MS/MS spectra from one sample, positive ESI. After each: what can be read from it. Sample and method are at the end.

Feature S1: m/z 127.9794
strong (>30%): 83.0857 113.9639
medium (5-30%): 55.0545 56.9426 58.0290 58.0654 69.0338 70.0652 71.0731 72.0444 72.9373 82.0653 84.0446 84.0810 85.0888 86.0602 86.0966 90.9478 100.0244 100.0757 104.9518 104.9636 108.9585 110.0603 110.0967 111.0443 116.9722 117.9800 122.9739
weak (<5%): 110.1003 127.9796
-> Likely iron adduct ion: FeC3H6NO+. Confidence 0.97. It comes off at 2.7 min.

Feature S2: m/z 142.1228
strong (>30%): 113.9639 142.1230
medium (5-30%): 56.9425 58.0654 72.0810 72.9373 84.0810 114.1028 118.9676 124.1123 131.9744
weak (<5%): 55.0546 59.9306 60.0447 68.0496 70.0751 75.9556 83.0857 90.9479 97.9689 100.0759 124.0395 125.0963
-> Tentative composition C8H16NO+. It comes off at 2.7 min.

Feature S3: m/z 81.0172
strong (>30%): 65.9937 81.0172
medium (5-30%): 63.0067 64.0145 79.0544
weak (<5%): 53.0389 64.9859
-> Precursor loses H2O to 63.0067. It comes off at 2.7 min.

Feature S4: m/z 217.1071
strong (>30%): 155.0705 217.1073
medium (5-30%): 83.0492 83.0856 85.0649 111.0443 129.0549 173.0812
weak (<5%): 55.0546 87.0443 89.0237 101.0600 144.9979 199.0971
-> [M+H]+ of C10H16O5; a weak lead is Lactone G (AA-DEG), O=C1CCCCC(=O)OCCOCCO1 or something close to it. Confidence 0.61. It comes off at 2.7 min.
Possible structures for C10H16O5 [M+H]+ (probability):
  Lactone G (AA-DEG), O=C1CCCCC(=O)OCCOCCO1: 0.46
  something else: 0.54
Peak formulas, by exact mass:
  217.1073 C10H17O5+ (precursor)
  199.0971 C10H15O4+ loss of H2O
  173.0812 C8H13O4+ loss of C2H4O
  155.0705 C8H11O3+ loss of C2H6O2
  129.0549 C6H9O3+ loss of C4H8O2
  111.0443 C6H7O2+
  101.0600 C5H9O2+
  85.0649 C5H9O+
  83.0856 C6H11+
  83.0492 C5H7O+

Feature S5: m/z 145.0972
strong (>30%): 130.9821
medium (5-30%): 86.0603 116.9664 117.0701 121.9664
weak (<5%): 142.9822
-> C6H13N2O2+; most likely C6H12N2O2 as [M+H]+. No structure assigned. It comes off at 2.7 min.

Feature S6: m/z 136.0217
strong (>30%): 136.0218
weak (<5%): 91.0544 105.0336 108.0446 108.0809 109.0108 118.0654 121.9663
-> Tentative composition C7H6NS+. It comes off at 2.8 min.

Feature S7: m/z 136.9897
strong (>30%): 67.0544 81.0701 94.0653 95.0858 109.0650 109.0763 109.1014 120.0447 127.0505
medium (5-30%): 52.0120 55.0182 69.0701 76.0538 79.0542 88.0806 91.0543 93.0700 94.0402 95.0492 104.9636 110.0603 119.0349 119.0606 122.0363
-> Precursor loses CH4O to 104.9636. Fragments with one fitting formula: 55.0182 C3H3O+. It comes off at 2.8 min.

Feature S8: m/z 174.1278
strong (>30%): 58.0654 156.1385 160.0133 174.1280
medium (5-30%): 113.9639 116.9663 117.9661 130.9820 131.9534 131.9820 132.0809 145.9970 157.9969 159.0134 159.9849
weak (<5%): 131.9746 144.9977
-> Tentative composition C12H16N+. Another ion of the same compound would help confirm this. Some main peaks are unassigned, so the spectrum may be mixed. It comes off at 2.8 min.

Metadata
Acquired on: Q Exactive HF
Setting: river, Luxembourg monitoring
Material: river surface water
Method: LC-HRMS Q Exactive HF, positive mode
Extract: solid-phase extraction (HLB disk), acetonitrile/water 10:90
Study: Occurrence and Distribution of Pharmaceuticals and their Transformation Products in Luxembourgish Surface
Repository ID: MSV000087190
